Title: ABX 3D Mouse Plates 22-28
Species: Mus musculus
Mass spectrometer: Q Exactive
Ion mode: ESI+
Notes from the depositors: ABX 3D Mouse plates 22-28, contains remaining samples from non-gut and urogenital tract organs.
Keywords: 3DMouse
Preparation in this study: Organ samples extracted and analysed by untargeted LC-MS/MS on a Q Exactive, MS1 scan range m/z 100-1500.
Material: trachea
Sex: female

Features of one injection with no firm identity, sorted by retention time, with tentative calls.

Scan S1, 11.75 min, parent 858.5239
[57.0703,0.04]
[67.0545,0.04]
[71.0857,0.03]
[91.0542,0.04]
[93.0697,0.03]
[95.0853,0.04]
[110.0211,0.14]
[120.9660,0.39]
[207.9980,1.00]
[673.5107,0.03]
Ion C46H78NNaO10P+, likely [M+Na]+ of C46H78NO10P; structure open. (p = 0.82).
Fragment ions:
- m/z 67.0545 C5H7+
- m/z 91.0542 C7H7+
- m/z 95.0853 C7H11+
- m/z 110.0211 C3H5NNaO2+
- m/z 207.9980 C3H8NNaO6P+

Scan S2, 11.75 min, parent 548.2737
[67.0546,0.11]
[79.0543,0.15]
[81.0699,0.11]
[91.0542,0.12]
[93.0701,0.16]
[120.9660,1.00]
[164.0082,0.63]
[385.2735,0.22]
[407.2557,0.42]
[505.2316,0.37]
Ion formula C27H44NNaO7P+; adduct and structure open. Class: Glycerophospholipids. (p = 0.99).
Fragment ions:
- m/z 67.0546 C5H7+
- m/z 79.0543 C6H7+
- m/z 81.0699 C6H9+
- m/z 91.0542 C7H7+
- m/z 93.0701 C7H9+
- m/z 164.0082 C2H8NNaO4P+
- m/z 385.2735 C25H37O3+
- m/z 505.2316 C25H39NaO7P+

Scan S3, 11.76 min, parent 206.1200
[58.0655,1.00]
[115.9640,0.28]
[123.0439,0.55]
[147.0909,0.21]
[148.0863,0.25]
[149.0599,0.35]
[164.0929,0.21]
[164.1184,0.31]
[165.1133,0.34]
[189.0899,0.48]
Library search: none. No formula scored well. Small ions: 58.0655 C3H8N+.

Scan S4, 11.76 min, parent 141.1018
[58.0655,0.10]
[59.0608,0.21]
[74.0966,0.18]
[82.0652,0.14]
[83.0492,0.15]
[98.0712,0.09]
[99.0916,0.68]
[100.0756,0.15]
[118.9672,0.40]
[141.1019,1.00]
Ion C7H13N2O+, likely [M+H]+ of C7H12N2O; structure open. (p = 0.90).
Fragment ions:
- m/z 58.0655 C3H8N+
- m/z 59.0608 C2H7N2+
- m/z 74.0966 C4H12N+
- m/z 82.0652 C5H8N+
- m/z 83.0492 C5H7O+
- m/z 99.0916 C5H11N2+
- m/z 100.0756 C5H10NO+
- m/z 141.1019 precursor

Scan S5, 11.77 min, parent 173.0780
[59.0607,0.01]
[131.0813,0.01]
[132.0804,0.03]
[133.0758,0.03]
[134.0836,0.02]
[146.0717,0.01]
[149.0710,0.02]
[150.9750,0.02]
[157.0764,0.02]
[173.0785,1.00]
Ion formula probably C6H14NaO4+. Another ion of the same compound would help confirm this.

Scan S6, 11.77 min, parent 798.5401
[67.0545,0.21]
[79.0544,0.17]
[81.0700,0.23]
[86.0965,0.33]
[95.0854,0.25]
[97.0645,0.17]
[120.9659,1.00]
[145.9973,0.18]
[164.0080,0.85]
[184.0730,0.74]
Ion formula probably C45H78NNaO7P+. Class: Glycerophospholipids. Another ion of the same compound would help confirm this. (p = 0.78).
Fragment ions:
- m/z 67.0545 C5H7+
- m/z 79.0544 C6H7+
- m/z 81.0700 C6H9+
- m/z 86.0965 C5H12N+
- m/z 95.0854 C7H11+
- m/z 97.0645 C6H9O+
- m/z 145.9973 C2H6NNaO3P+
- m/z 164.0080 C2H8NNaO4P+

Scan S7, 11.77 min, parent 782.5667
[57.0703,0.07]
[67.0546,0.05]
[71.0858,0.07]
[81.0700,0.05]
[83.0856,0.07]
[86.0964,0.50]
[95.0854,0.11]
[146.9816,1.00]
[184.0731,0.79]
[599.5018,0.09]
Ion C42H82NNaO8P+, likely [M+Na]+ of C42H82NO8P; structure open. (p = 0.74).
Fragment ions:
- m/z 57.0703 C4H9+
- m/z 67.0546 C5H7+
- m/z 71.0858 C5H11+
- m/z 81.0700 C6H9+
- m/z 83.0856 C6H11+
- m/z 86.0964 C5H12N+
- m/z 95.0854 C7H11+
- m/z 146.9816 C2H5NaO4P+

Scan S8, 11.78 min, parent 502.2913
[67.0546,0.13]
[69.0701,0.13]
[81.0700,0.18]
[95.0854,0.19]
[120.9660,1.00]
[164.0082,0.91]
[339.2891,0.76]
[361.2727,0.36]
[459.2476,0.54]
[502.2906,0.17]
Ion formula C23H46NNaO7P+; adduct and structure open. (p = 1.00).
Fragment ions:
- m/z 67.0546 C5H7+
- m/z 69.0701 C5H9+
- m/z 81.0700 C6H9+
- m/z 95.0854 C7H11+
- m/z 164.0082 C2H8NNaO4P+
- m/z 339.2891 C21H39O3+
- m/z 459.2476 C21H41NaO7P+
- m/z 502.2906 precursor
